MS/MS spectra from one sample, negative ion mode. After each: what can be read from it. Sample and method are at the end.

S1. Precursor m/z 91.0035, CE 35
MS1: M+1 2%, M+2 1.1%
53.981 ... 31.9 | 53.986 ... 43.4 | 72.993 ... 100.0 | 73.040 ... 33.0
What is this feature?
Tentative composition C2H3O4-. This scan alone may not settle the call. Some main peaks are unassigned, so the spectrum may be mixed. Retention time: 2.4 min.

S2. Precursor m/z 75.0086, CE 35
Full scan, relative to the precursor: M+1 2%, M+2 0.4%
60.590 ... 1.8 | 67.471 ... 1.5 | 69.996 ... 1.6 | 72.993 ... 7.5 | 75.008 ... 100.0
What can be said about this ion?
The ion is C2H3O3-. This scan alone may not settle the call. Retention time: 2.4 min.

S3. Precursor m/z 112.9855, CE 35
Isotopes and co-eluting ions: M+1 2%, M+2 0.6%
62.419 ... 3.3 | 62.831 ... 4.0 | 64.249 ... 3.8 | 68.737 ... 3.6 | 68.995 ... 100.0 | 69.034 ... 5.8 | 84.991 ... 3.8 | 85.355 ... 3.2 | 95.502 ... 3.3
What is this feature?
[M-H]- of C2HF3O2, probably Trifluoroacetic acid, O=C(O)C(F)(F)F. (p = 0.81). Retention time: 2.4 min.
Possible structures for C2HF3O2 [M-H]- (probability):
- Trifluoroacetic acid, O=C(O)C(F)(F)F 0.81
- other 0.19

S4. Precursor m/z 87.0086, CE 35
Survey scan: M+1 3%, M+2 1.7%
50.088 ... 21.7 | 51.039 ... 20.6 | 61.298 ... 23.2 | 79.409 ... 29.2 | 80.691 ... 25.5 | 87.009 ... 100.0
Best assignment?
Tentative composition C3H3O3-. This scan alone may not settle the call. Retention time: 2.4 min.

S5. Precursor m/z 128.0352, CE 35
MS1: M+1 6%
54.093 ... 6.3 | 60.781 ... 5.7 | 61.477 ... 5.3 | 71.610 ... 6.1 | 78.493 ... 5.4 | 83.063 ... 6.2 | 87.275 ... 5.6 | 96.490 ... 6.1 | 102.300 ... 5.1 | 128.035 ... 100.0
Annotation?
The ion is C5H6NO3-. This scan alone may not settle the call. Retention time: 2.4 min.

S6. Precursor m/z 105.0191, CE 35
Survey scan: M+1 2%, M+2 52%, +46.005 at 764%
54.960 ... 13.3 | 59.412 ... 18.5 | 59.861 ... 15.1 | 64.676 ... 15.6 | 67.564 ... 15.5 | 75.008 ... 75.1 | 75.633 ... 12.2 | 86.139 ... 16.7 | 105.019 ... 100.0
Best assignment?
The ion is C3H5O4-. This scan alone may not settle the call. Retention time: 2.5 min.

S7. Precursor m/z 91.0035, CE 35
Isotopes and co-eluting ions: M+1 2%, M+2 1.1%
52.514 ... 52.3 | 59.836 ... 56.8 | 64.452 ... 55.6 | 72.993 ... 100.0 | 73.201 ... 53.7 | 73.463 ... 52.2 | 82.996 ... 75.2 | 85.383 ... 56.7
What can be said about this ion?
Tentative composition C2H3O4-. This scan alone may not settle the call. Some main peaks are unassigned, so the spectrum may be mixed. Retention time: 2.5 min.

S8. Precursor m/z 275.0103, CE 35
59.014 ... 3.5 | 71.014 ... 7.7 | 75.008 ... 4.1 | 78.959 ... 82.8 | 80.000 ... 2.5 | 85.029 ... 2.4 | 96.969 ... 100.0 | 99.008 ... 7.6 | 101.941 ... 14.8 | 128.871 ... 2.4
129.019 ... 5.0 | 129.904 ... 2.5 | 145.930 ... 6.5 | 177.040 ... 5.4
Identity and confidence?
Reads as inorganic or metal-containing ion. (p = 0.80) The spectrum may be mixed. Retention time: 2.5 min.

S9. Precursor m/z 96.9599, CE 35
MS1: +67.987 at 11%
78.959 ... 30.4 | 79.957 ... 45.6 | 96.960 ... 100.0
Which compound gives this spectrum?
The ion is HO4S-. Possibly formed in the source. (p = 0.98). Retention time: 2.5 min.

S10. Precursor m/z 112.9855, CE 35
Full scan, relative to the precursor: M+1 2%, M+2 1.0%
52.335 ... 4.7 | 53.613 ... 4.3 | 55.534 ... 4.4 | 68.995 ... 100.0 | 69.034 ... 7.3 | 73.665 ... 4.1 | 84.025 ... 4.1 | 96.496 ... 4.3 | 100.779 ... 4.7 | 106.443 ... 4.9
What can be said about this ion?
[M-H]- of C2HF3O2; best candidate, uncertain: Trifluoroacetic acid, O=C(O)C(F)(F)F. (p = 0.67). Retention time: 2.5 min.
Possible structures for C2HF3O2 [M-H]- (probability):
- Trifluoroacetic acid, O=C(O)C(F)(F)F 0.67
- other 0.33

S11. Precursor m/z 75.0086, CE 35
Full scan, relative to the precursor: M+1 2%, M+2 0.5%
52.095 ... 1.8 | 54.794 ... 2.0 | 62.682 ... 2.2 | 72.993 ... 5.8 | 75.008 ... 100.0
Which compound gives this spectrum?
The ion is C2H3O3-. This scan alone may not settle the call. Retention time: 2.5 min.

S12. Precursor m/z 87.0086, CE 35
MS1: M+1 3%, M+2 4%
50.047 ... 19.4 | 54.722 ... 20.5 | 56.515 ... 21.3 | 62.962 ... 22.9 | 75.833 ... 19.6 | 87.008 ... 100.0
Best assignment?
Tentative composition C3H3O3-. This scan alone may not settle the call. Some main peaks are unassigned, so the spectrum may be mixed. Retention time: 2.5 min.

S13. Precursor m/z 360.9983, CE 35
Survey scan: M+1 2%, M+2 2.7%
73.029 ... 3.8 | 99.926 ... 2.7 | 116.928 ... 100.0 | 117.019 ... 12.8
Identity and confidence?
Reads as inorganic or metal-containing ion. (p = 0.80). Retention time: 2.5 min.

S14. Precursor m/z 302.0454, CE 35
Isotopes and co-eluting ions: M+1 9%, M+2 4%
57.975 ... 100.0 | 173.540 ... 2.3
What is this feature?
Tentative composition C10H12N3O6S-. This scan alone may not settle the call. (p = 0.72). Retention time: 2.5 min.

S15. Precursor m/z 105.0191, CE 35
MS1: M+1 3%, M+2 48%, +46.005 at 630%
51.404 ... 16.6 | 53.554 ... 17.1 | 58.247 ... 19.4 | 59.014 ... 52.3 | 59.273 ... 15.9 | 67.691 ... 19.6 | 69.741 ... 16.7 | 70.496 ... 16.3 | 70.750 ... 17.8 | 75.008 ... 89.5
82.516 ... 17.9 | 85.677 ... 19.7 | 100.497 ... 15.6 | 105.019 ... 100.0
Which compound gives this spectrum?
The ion is C3H5O4-. Retention time: 2.6 min.

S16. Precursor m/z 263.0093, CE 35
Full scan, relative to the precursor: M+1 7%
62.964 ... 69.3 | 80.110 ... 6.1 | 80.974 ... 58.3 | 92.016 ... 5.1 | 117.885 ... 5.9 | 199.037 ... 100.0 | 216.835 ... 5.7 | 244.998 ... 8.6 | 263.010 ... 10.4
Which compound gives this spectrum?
Tentative composition C5H13O8P2-. (p = 0.89). Retention time: 2.6 min.

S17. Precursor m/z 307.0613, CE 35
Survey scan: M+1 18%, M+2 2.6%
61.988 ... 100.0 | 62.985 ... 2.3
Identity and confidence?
Reads as inorganic or metal-containing ion. This scan alone may not settle the call. (p = 0.78). Retention time: 2.6 min.

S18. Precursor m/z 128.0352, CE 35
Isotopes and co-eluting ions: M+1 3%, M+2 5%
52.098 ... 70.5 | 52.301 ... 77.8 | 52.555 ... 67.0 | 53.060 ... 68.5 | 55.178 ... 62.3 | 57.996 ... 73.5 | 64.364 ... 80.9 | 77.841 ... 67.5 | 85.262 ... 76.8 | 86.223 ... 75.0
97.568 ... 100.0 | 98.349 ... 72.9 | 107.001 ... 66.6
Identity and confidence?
Tentative composition C5H6NO3-. This scan alone may not settle the call. Some main peaks are unassigned, so the spectrum may be mixed. Retention time: 2.6 min.

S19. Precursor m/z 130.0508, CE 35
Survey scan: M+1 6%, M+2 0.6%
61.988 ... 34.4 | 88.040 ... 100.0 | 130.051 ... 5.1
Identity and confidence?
Tentative composition C5H8NO3-. (p = 0.78). Retention time: 2.6 min.

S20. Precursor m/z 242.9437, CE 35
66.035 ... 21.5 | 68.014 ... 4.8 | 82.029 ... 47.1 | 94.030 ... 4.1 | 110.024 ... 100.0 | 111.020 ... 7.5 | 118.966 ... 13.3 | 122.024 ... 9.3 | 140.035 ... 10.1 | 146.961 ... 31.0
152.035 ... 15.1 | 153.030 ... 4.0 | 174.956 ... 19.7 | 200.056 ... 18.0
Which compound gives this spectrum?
Not annotated. The spectrum may be mixed. Retention time: 2.6 min.

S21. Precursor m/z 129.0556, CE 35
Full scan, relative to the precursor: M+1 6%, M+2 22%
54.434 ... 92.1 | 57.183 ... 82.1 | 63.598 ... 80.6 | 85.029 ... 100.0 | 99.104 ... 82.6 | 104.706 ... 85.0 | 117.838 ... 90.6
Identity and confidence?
Tentative composition C6H9O3-. Some main peaks are unassigned, so the spectrum may be mixed. Retention time: 2.6 min.

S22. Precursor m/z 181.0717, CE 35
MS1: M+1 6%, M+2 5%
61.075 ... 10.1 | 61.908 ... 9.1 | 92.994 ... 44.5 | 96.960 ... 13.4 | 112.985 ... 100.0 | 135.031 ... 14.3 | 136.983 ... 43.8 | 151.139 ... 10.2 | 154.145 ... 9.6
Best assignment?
Tentative composition C6H13O6-. Some main peaks are unassigned, so the spectrum may be mixed. Retention time: 2.6 min.

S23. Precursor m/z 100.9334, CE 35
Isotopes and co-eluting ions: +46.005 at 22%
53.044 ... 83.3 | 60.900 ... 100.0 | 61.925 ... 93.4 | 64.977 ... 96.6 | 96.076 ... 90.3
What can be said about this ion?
Reads as inorganic or metal-containing ion. (p = 0.65). Retention time: 2.6 min.

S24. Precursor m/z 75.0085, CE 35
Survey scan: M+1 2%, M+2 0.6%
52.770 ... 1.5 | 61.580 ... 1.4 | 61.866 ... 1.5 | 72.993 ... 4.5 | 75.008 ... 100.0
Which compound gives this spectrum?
The ion is C2H3O3-. This scan alone may not settle the call. Retention time: 2.6 min.

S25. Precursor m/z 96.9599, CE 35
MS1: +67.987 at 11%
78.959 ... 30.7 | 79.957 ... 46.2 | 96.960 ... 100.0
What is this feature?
The ion is HO4S-. Possibly formed in the source. (p = 0.94). Retention time: 2.6 min.

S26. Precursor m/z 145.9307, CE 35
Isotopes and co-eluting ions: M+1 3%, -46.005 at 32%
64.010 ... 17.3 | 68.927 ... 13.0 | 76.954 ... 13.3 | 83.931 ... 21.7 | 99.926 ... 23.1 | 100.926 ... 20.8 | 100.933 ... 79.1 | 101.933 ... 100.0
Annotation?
Reads as inorganic or metal-containing ion. (p = 0.80). Retention time: 2.6 min.

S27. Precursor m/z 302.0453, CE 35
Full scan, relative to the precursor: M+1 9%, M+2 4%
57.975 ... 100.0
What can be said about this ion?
Tentative composition C10H12N3O6S-. This scan alone may not settle the call. (p = 0.69). Retention time: 2.6 min.

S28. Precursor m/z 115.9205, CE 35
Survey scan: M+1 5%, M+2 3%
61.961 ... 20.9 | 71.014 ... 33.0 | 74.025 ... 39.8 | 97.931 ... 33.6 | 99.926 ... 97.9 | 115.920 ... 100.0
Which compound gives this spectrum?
Reads as inorganic or metal-containing ion. (p = 0.80). Retention time: 2.7 min.

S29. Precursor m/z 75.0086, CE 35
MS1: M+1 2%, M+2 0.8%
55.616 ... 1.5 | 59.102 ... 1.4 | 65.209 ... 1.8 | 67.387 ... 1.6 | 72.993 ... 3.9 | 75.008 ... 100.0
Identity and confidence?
The ion is C2H3O3-. This scan alone may not settle the call. Retention time: 2.7 min.

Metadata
Organism: Homo sapiens
Mass spectrometer: Thermo Fusion Tribrid Orbitrap
Material: colon biopsy
Clinical group: ulcerative colitis
Treatment: after FMT-AID
Run details: factor: Post-FMT; sample source: Biopsy; chromatography: Reversed phase; ACQUITY UPLC CSH C18 (100 x 1 mm, 1.7 um)
Study: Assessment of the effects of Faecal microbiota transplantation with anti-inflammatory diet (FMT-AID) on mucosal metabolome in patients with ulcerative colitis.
